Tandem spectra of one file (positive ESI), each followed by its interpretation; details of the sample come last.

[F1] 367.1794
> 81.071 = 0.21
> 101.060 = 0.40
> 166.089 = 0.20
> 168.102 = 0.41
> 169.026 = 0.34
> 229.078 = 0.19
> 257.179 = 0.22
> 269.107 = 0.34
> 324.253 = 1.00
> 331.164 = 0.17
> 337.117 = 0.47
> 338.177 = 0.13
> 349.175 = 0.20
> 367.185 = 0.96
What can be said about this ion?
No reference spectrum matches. Formula: undetermined. Fragments with one fitting formula: 81.071 C6H9+. It comes off at 3.6 min.

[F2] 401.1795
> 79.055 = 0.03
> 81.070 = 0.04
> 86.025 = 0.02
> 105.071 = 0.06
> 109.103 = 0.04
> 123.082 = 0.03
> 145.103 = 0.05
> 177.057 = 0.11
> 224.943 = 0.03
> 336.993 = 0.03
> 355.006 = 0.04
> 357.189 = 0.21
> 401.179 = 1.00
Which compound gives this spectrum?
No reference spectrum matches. Formula: undetermined. Losses from the precursor: CO2 to 357.189. Fragments with one fitting formula: 105.071 C8H9+, 81.070 C6H9+, 79.055 C6H7+. It comes off at 3.6 min.

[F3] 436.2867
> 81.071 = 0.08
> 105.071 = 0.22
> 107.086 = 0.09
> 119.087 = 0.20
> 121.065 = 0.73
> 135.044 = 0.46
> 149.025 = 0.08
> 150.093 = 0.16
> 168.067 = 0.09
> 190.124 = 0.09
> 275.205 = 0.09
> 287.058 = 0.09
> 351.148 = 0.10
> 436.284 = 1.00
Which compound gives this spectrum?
Tentative composition C28H38NO3+. A better scan would help confirm this. Estimated probability 0.80. It comes off at 3.7 min.
Peak formulas, by exact mass: 81.071: C6H9+; 107.086: C8H11+; 121.065: C8H9O+; 135.044: C8H7O2+; 436.284: C28H38NO3+ (precursor)

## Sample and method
Source: Zea mays
Acquired on: Q-Exactive
Preparation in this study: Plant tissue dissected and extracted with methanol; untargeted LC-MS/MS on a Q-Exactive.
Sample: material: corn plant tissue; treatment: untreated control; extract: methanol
Title: Corn-Bacillus Interaction V
Tags: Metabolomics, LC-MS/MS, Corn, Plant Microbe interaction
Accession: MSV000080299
